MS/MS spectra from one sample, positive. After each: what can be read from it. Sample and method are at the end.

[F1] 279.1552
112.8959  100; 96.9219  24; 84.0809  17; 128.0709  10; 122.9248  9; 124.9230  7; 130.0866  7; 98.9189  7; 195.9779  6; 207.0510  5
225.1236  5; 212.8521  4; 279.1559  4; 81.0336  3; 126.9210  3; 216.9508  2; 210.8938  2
The ion is C11H23N2O6+. A better scan would help confirm this. Some main peaks are unassigned, so the spectrum may be mixed. RT = 13 s

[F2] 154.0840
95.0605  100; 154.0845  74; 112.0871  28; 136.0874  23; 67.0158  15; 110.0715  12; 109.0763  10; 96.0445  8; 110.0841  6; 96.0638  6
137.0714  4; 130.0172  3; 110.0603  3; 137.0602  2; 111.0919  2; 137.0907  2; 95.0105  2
The ion is C6H13NNaO2+. Another ion of the same compound would help confirm this. RT = 16 s

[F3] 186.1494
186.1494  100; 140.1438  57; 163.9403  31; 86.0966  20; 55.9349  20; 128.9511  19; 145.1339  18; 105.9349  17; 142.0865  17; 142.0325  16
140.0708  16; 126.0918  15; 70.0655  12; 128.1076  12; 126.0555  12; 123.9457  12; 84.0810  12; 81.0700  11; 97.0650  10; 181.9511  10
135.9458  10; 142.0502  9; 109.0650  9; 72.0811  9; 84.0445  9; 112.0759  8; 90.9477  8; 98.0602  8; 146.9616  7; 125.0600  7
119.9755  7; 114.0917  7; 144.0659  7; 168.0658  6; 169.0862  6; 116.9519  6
C10H20NO2+; most likely C10H19NO2 as [M+H]+. No structure assigned. RT = 48 s

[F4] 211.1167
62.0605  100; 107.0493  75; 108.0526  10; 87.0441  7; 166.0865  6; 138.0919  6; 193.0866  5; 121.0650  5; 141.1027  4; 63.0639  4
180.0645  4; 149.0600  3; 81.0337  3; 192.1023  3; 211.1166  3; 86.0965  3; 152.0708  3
C11H16NO3+; most likely C11H15NO3 as [M+H]+. No structure assigned. The selected precursor is its M+1 isotope peak. RT = 73 s

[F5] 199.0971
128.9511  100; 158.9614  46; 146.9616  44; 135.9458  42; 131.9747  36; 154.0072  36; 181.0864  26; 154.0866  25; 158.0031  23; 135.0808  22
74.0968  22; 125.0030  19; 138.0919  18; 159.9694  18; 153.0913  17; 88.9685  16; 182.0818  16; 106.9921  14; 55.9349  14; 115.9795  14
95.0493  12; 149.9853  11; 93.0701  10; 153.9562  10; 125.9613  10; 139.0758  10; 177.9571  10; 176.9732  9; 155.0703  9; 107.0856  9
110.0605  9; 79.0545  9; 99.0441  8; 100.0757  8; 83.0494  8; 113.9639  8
Tentative composition C10H15O4+. A better scan would help confirm this. Some main peaks are unassigned, so the spectrum may be mixed. RT = 93 s

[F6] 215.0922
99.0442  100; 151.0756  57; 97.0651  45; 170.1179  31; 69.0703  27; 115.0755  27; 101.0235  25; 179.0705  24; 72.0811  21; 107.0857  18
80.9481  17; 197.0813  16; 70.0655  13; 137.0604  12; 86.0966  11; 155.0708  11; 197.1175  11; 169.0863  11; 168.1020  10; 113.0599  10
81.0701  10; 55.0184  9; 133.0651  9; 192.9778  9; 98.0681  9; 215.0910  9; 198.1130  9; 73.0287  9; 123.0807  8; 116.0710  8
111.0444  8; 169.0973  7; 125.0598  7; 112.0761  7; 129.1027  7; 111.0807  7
Neutral losses: H2O to 197.0813, 2 H2O to 179.0705, C2H4O2 to 155.0708, CH2O2 + H2O to 151.0756. By mass alone: 169.0973 C8H13N2O2+, 155.0708 C8H11O3+, 137.0604 C8H9O2+, 125.0598 C7H9O2+, 123.0807 C8H11O+, 115.0755 C6H11O2+, 113.0599 C6H9O2+, 112.0761 C6H10NO+, 111.0807 C7H11O+, 111.0444 C6H7O2+, 107.0857 C8H11+, 101.0235 C4H5O3+, 99.0442 C5H7O2+, 97.0651 C6H9O+, 81.0701 C6H9+, 73.0287 C3H5O2+, 72.0811 C4H10N+, 70.0655 C4H8N+, 69.0703 C5H9+, 55.0184 C3H3O+. RT = 93 s

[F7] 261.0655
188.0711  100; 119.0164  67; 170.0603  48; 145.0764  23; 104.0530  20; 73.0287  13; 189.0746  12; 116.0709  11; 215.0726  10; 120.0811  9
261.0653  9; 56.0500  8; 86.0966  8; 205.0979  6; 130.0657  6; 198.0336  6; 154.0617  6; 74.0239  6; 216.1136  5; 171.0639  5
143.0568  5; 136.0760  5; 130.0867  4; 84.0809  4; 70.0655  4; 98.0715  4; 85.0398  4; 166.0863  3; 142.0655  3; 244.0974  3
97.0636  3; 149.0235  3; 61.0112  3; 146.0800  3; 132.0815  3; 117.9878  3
By mass alone: 154.0617 C6H8N3O2+, 130.0657 C9H8N+, 120.0811 C8H10N+, 116.0709 C5H10NO2+, 86.0966 C5H12N+, 74.0239 C2H4NO2+, 73.0287 C3H5O2+, 56.0500 C3H6N+. RT = 111 s

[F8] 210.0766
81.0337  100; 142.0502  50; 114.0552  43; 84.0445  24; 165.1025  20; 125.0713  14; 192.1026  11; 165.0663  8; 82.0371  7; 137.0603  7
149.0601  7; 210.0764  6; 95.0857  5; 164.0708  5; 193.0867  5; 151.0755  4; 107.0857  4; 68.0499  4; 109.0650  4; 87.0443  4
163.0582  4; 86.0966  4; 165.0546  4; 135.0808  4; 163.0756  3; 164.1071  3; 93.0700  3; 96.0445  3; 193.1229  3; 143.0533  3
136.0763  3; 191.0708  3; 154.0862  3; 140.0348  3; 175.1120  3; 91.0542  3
Tentatively 1-(furan-2-ylmethyl)-5-oxopyrrolidine-2-carboxylic acid, O=C(O)C1CCC(=O)N1Cc1ccco1 (C10H11NO4, [M+H]+). RT = 123 s.
Chance of each structure for C10H11NO4 [M+H]+: 1-(furan-2-ylmethyl)-5-oxopyrrolidine-2-carboxylic acid, O=C(O)C1CCC(=O)N1Cc1ccco1 0.62; 1-(2-furylmethyl)-5-oxopyrrolidine-3-carboxylic acid, O=C(O)C1CC(=O)N(Cc2ccco2)C1 0.06; 5-oxo-1-(2H-pyran-2-yl)pyrrolidine-2-carboxylic acid, O=C(O)C1CCC(=O)N1C1C=CC=CO1 0.03; something else 0.29
Fragment ions: 68.0499 = C4H6N+; 81.0337 = C5H5O+; 84.0445 = C4H6NO+; 95.0857 = C7H11+; 107.0857 = C8H11+; 109.0650 = C7H9O+; 114.0552 = C5H8NO2+ (C5H4O2 lost); 137.0603 = C8H9O2+ (C2H3NO2 lost); 142.0502 = C6H8NO3+ (C4H4O lost); 149.0601 = C9H9O2+ (CH3NO2 lost); 151.0755 = C9H11O2+ (CHNO2 lost); 164.0708 = C9H10NO2+ (CH2O2 lost); 210.0764 = precursor

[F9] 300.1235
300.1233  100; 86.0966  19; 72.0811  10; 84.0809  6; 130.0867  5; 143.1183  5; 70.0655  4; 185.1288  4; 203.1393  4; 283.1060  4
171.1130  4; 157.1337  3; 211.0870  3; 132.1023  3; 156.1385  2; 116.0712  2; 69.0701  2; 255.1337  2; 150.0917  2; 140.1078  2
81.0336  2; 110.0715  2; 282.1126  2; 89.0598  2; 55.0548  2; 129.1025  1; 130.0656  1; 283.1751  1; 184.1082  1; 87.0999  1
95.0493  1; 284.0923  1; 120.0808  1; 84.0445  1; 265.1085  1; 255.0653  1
Tentative composition C17H18NO4+. A better scan would help confirm this. RT = 134 s.
Fragment ions: 55.0548 = C4H7+; 69.0701 = C5H9+; 70.0655 = C4H8N+; 72.0811 = C4H10N+; 81.0336 = C5H5O+; 84.0445 = C4H6NO+; 84.0809 = C5H10N+; 86.0966 = C5H12N+; 95.0493 = C6H7O+; 116.0712 = C5H10NO2+; 120.0808 = C8H10N+; 130.0656 = C9H8N+; 130.0867 = C6H12NO2+; 150.0917 = C9H12NO+; 255.0653 = C15H11O4+ (C2H7N lost); 282.1126 = C17H16NO3+ (H2O lost); 284.0923 = C16H14NO4+ (CH4 lost); 300.1233 = precursor

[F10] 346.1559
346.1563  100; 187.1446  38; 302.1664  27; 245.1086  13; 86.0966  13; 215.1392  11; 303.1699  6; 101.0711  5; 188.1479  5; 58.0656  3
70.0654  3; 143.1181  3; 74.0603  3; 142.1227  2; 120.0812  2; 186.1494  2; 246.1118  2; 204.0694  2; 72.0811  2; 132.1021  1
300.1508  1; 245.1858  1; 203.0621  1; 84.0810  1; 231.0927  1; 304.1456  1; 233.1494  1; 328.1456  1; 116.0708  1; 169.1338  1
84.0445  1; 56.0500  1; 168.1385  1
Tentative composition C18H21FN3O3+. A better scan would help confirm this. RT = 152 s

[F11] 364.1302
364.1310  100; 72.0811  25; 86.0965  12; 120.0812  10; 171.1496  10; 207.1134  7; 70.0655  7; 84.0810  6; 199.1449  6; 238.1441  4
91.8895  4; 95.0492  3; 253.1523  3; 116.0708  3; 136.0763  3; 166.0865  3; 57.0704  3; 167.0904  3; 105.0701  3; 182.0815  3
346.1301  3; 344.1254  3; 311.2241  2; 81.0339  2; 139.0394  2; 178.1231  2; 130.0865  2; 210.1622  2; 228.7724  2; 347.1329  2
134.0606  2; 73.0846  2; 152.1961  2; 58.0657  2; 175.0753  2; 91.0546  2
Neutral losses: HF to 344.1254. By mass alone: 171.1496 C9H19N2O+, 139.0394 C7H7O3+, 136.0763 C8H10NO+, 130.0865 C6H12NO2+, 120.0812 C8H10N+, 116.0708 C5H10NO2+, 105.0701 C8H9+, 95.0492 C6H7O+, 91.0546 C7H7+, 86.0965 C5H12N+, 84.0810 C5H10N+, 81.0339 C5H5O+, 72.0811 C4H10N+, 70.0655 C4H8N+, 58.0657 C3H8N+, 57.0704 C4H9+. Often a marker: 120.0812 (phenylalanine immonium), 86.0965 (leucine or isoleucine immonium), 84.0810 (lysine or pipecolate immonium); isomers are possible. RT = 158 s

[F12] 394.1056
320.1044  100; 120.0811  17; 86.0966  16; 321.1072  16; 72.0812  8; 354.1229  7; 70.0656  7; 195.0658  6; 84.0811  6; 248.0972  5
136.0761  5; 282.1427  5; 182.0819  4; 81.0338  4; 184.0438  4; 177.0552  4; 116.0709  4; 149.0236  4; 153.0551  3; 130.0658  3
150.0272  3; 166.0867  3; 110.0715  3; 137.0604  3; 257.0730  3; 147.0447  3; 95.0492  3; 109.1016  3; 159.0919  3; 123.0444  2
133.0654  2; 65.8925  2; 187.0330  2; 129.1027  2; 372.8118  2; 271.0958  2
Neutral losses: C2H2O3 to 320.1044. Tentative formulas, best first: C15H19F3N3O4S+ 0.71. Top candidate: [M+H]+ of C15H18F3N3O4S. If C15H19F3N3O4S+: main product ions: 320.1044 C13H17F3N3OS+, 120.0811 C8H10N+, 86.0966 C5H12N+, 84.0811 C5H10N+, 72.0812 C4H10N+, 70.0656 C4H8N+. RT = 161 s

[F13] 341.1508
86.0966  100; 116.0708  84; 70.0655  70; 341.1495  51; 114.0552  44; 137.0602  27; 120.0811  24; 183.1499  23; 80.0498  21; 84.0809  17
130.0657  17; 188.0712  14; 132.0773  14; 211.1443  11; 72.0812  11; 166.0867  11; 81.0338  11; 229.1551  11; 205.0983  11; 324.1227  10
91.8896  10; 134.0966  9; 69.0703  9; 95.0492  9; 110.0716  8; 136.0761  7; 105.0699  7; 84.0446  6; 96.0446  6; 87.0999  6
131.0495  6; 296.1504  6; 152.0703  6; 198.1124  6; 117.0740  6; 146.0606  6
[M+H]+ of C19H20N2O4; a weak lead is COc1cc(CNC(Cc2c[nH]c3ccccc23)C(=O)O)ccc1O or something close to it. A better scan would help confirm this. RT = 161 s.
Chance of each structure for C19H20N2O4 [M+H]+: COc1cc(CNC(Cc2c[nH]c3ccccc23)C(=O)O)ccc1O 0.32; something else 0.68
Fragment ions: 69.0703 = C5H9+; 70.0655 = C4H8N+; 72.0812 = C4H10N+; 80.0498 = C5H6N+; 81.0338 = C5H5O+; 84.0446 = C4H6NO+; 84.0809 = C5H10N+; 86.0966 = C5H12N+; 95.0492 = C6H7O+; 96.0446 = C5H6NO+; 105.0699 = C8H9+; 114.0552 = C5H8NO2+; 116.0708 = C5H10NO2+; 120.0811 = C8H10N+; 130.0657 = C9H8N+; 131.0495 = C9H7O+; 134.0966 = C9H12N+; 136.0761 = C8H10NO+; 137.0602 = C8H9O2+; 146.0606 = C9H8NO+; 152.0703 = C8H10NO2+; 166.0867 = C9H12NO2+; 188.0712 = C11H10NO2+; 198.1124 = C10H16NO3+; 205.0983 = C11H13N2O2+; 324.1227 = C19H18NO4+ (NH3 lost); 341.1495 = precursor

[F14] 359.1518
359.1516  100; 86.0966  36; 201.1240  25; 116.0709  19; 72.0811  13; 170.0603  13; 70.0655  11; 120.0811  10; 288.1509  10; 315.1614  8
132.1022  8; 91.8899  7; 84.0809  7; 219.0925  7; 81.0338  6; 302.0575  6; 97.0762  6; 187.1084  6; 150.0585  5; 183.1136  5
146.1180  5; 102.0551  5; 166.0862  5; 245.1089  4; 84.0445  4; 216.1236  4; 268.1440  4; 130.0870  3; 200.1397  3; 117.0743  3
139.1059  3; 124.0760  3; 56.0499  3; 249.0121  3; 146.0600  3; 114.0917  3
Neutral losses: CO2 to 315.1614. Tentative formulas, best first: C18H20FN4O3+ 0.55. Top candidate: [M+H]+ of C18H19FN4O3. If C18H20FN4O3+: main product ions: 315.1614 C17H20FN4O+, 288.1509 C16H19FN3O+, 268.1440 C16H18N3O+, 245.1089 C14H14FN2O+, 187.1084 C8H15N2O3+, 170.0603 C11H8NO+, 166.0862 C9H12NO2+, 146.0600 C9H8NO+, 132.1022 C6H14NO2+, 130.0870 C6H12NO2+, 124.0760 C7H10NO+, 120.0811 C8H10N+, 116.0709 C5H10NO2+, 114.0917 C6H12NO+, 102.0551 C4H8NO2+, 97.0762 C5H9N2+, 86.0966 C5H12N+, 84.0809 C5H10N+, 84.0445 C4H6NO+, 81.0338 C5H5O+, 72.0811 C4H10N+, 70.0655 C4H8N+, 56.0499 C3H6N+. RT = 162 s

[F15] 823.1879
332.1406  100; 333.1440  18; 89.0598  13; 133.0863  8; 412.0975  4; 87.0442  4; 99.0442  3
Tentative composition C34H37F2N6O12S2+. RT = 176 s.
Chance of each structure for C17H18FN3O6S [2M+H]+: sulfociprofloxacin, O=C(O)c1cn(C2CC2)c2cc(N3CCN(S(=O)(=O)O)CC3)c(F)cc2c1=O 0.30; something else 0.70
Fragment ions: 87.0442 = C4H7O2+; 89.0598 = C4H9O2+; 133.0863 = C6H13O3+

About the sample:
Organism or sample type: Homo sapiens
Acquired on: Q Exactive
Preparation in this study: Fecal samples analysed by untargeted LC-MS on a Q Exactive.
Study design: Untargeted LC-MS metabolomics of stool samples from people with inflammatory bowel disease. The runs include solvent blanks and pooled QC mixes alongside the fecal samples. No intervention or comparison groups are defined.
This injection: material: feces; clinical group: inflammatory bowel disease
Study: IBD Stool Samples Metabolomics
Tags: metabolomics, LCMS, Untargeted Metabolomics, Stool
